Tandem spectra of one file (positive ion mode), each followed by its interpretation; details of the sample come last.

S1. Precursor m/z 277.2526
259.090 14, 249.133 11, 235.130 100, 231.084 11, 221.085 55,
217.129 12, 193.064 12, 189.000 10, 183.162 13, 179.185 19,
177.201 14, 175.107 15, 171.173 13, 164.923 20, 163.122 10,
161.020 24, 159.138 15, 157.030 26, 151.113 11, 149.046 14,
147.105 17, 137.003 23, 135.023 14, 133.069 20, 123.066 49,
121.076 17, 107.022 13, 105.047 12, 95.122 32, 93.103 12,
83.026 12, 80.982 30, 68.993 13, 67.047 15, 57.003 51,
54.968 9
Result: Tentative composition C19H33O+. Some main peaks are unassigned, so the spectrum may be mixed. Elutes at 1097 s.

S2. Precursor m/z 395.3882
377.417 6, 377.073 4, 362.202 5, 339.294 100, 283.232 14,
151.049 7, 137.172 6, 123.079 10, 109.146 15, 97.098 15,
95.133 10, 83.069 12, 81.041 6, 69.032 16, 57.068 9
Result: Ion formula C26H51O2+; adduct and structure open. A better scan would help confirm this. Some main peaks are unassigned, so the spectrum may be mixed. Elutes at 1098 s.

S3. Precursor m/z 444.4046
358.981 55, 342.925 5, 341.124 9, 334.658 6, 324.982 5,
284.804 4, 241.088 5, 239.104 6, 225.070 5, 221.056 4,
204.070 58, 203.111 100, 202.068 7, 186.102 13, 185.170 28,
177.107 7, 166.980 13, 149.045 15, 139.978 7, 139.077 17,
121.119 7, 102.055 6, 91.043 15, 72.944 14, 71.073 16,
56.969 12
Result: Ion formula C26H54NO4+; adduct and structure open. A better scan would help confirm this. Some main peaks are unassigned, so the spectrum may be mixed. Elutes at 1097 s.

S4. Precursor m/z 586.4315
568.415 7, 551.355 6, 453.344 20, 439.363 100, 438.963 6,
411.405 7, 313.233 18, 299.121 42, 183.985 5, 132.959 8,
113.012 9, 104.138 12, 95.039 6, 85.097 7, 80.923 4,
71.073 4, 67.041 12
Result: Tentative composition C32H60NO8+. Elutes at 1098 s.
Peak assignments: 453.344 = C26H47NO5+•

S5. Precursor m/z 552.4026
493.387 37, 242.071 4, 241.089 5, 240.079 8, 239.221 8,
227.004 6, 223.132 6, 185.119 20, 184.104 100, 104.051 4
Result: Tentative composition C28H59NO7P+. Some main peaks are unassigned, so the spectrum may be mixed. Elutes at 1097 s.

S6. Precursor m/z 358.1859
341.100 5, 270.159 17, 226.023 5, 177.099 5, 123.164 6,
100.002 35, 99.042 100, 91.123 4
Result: Tentative composition C17H28NO7+. Some main peaks are unassigned, so the spectrum may be mixed. Elutes at 1098 s.

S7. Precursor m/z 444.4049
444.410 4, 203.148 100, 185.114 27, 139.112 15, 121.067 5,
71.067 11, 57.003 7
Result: Ion formula C26H54NO4+; adduct and structure open. A better scan would help confirm this. Some main peaks are unassigned, so the spectrum may be mixed. Elutes at 1096 s.

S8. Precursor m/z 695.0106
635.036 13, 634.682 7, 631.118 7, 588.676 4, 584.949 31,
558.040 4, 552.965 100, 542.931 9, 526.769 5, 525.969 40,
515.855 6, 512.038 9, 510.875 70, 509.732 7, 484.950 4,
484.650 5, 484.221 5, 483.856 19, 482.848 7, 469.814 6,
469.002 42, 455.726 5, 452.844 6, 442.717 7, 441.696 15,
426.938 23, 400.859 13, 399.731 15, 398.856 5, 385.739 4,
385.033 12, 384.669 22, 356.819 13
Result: Likely inorganic or metal-containing ion. Elutes at 1098 s.

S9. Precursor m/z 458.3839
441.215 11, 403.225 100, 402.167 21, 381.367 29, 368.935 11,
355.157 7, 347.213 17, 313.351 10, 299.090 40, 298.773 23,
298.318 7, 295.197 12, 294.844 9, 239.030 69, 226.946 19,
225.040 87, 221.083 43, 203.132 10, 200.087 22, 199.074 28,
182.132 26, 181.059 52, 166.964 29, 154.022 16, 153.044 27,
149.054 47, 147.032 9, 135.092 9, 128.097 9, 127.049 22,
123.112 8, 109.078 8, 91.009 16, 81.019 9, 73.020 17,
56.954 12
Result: Ion formula C26H52NO5+; adduct and structure open. A better scan would help confirm this. Some main peaks are unassigned, so the spectrum may be mixed. Elutes at 1098 s.

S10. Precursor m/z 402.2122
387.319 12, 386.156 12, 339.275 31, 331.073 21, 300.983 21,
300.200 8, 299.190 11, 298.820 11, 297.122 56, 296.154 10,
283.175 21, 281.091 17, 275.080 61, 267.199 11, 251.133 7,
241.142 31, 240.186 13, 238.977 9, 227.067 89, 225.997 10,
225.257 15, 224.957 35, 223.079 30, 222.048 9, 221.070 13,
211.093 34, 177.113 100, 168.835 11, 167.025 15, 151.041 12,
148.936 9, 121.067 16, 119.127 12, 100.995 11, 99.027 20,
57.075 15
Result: Likely siloxane background ion. A better scan would help confirm this. Elutes at 1097 s.

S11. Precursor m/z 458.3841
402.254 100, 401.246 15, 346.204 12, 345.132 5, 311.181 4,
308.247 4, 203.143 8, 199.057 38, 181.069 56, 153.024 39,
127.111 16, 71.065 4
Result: Ion formula C26H52NO5+; adduct and structure open. A better scan would help confirm this. Some main peaks are unassigned, so the spectrum may be mixed. Elutes at 1096 s.

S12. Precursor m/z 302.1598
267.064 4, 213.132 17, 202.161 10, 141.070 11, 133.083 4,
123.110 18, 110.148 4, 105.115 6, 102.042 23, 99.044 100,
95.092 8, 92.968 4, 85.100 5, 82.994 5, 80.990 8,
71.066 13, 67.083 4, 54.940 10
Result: Tentative composition C14H24NO6+. Elutes at 1097 s.
Peak assignments: 141.070 = C11H9+ | 99.044 = C5H7O2+ | 85.100 = C6H13+

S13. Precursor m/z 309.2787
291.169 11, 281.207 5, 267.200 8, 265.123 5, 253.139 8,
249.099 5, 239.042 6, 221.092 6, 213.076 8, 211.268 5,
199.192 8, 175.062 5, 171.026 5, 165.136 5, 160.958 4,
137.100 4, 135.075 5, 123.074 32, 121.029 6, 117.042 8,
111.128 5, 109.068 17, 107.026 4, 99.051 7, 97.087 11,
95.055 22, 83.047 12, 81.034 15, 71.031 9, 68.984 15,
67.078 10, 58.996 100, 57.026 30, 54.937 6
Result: Tentative composition C20H37O2+. Another ion of the same compound would help confirm this. Elutes at 1097 s.

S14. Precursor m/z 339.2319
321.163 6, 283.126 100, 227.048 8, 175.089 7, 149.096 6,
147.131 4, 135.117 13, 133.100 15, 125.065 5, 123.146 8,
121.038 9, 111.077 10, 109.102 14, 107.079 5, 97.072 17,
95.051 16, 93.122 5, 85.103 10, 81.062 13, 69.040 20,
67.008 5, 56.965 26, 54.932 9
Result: Not annotated. Elutes at 1097 s.

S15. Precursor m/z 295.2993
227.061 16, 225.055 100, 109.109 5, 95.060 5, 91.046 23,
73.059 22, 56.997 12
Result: Tentative composition C20H39O+. A better scan would help confirm this. Some main peaks are unassigned, so the spectrum may be mixed. Elutes at 1098 s.

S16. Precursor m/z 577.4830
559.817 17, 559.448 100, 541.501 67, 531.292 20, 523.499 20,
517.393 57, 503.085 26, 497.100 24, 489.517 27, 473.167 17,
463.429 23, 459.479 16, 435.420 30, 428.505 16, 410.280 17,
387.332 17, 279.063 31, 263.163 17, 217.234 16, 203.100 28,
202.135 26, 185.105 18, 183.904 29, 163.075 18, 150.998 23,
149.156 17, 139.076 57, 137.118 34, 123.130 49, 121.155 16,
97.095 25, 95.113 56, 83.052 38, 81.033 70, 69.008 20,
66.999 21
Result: No annotation. Elutes at 1095 s.

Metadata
Organism or sample type: Homo sapiens
Mass spectrometer: Orbitrap Eclipse
Sample: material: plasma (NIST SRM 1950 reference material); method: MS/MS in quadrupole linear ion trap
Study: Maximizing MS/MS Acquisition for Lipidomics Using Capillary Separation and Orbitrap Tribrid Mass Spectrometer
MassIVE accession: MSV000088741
